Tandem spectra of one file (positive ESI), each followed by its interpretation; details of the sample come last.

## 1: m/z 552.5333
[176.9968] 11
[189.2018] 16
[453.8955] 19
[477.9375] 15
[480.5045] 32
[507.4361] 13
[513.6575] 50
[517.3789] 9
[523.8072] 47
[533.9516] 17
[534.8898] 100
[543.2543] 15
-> Likely inorganic or metal-containing ion. (p = 0.65) The spectrum may be mixed. tR 352 s. Energy setting: 35.

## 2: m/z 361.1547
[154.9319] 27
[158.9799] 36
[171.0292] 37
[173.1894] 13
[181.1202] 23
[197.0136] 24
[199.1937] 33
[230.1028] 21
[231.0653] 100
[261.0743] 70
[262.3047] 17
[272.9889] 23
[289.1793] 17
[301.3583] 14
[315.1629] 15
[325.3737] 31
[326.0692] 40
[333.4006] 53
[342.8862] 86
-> Unassigned. The spectrum may be mixed. tR 792 s. Energy setting: 35.

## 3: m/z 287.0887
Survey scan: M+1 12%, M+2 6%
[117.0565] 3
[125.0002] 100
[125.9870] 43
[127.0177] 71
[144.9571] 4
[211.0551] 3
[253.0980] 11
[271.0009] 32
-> Formula candidates: C9H20O8P+ 0.47. tR 785 s. Energy setting: 35.

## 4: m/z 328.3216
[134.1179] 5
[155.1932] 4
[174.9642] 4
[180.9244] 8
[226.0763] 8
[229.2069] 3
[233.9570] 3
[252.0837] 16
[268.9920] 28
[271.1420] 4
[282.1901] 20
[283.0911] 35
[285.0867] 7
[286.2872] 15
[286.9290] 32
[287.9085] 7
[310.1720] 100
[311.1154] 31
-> Tentative composition C20H42NO2+. Some main peaks are unassigned, so the spectrum may be mixed. tR 499 s. Energy setting: 35.

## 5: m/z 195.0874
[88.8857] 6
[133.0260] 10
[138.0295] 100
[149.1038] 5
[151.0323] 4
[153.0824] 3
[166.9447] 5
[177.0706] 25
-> Formula candidates: C8H11N4O2+ 0.09. tR 331 s. Energy setting: 35.

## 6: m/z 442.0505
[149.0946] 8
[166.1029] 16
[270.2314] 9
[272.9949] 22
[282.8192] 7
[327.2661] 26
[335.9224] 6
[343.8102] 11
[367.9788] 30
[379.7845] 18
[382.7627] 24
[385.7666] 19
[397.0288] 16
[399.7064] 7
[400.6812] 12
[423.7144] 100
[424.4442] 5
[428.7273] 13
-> Likely inorganic or metal-containing ion. (p = 0.65) The spectrum may be mixed. tR 436 s. Energy setting: 35.

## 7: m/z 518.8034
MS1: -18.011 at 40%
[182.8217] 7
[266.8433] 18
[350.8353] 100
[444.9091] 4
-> Likely inorganic or metal-containing ion. (p = 0.65). tR 696 s. Energy setting: 35.

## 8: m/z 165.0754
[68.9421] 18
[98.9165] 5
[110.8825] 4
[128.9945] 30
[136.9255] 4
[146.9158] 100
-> Tentative composition C6H13O5+. Some main peaks are unassigned, so the spectrum may be mixed. tR 498 s. Energy setting: 35.

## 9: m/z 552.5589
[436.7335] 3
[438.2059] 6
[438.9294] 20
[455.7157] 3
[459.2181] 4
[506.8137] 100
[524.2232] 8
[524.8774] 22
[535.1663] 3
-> Likely inorganic or metal-containing ion. (p = 0.65). tR 572 s. Energy setting: 35.

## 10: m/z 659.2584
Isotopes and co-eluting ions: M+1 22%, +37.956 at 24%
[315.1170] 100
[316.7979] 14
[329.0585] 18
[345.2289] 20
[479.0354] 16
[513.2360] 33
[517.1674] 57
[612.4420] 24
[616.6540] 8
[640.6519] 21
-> Unassigned. tR 760 s. Energy setting: 35.

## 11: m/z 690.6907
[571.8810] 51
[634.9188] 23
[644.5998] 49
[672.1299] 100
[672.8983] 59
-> Likely inorganic or metal-containing ion. (p = 0.65). tR 494 s. Energy setting: 35.

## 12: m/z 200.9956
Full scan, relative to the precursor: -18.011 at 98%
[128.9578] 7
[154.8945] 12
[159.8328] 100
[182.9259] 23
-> Likely inorganic or metal-containing ion. (p = 0.65). tR 474 s. Energy setting: 35.

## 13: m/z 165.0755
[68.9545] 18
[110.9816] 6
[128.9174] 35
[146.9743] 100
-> Tentative composition C6H13O5+. Some main peaks are unassigned, so the spectrum may be mixed. tR 312 s. Energy setting: 35.

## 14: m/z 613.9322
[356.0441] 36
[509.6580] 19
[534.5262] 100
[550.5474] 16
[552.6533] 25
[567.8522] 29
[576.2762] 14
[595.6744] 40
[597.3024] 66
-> Likely inorganic or metal-containing ion. (p = 0.65) The spectrum may be mixed. tR 523 s. Energy setting: 35.

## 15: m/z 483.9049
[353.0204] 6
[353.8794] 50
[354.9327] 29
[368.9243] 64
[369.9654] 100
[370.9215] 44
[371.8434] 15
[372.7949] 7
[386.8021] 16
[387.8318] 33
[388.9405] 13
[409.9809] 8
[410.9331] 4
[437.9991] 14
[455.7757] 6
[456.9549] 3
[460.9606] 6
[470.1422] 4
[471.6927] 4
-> Likely inorganic or metal-containing ion. (p = 0.65). tR 579 s. Energy setting: 35.

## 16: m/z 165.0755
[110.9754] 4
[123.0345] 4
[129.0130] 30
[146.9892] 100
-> Tentative composition C6H13O5+. Some main peaks are unassigned, so the spectrum may be mixed. tR 422 s. Energy setting: 35.

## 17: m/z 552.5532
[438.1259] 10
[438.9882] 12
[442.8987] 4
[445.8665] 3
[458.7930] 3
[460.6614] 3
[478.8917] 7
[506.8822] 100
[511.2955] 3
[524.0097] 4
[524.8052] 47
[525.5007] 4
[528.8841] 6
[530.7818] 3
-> Likely inorganic or metal-containing ion. (p = 0.65) The spectrum may be mixed. tR 587 s. Energy setting: 35.

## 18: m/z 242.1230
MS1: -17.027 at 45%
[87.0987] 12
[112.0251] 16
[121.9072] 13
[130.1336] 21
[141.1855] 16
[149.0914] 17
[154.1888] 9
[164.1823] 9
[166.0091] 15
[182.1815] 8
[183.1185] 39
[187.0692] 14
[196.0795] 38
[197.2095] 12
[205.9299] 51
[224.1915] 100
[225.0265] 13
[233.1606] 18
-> Unknown. tR 771 s. Energy setting: 35.

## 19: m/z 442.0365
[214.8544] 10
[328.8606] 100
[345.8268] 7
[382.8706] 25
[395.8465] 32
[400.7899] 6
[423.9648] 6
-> Likely inorganic or metal-containing ion. (p = 0.65) The spectrum may be mixed. tR 575 s. Energy setting: 35.

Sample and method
Listed for the study as a whole: Petroselinum crispum, blank sample
Acquired on: LTQ-FT (Thermo Fisher Scientific)
This injection: cultivar: Paramount; treatment: greenhouse grown, 15N labeled; organism: Petroselinum crispum; tissue: shoot
Project: LC-MS analysis of parsley
Repository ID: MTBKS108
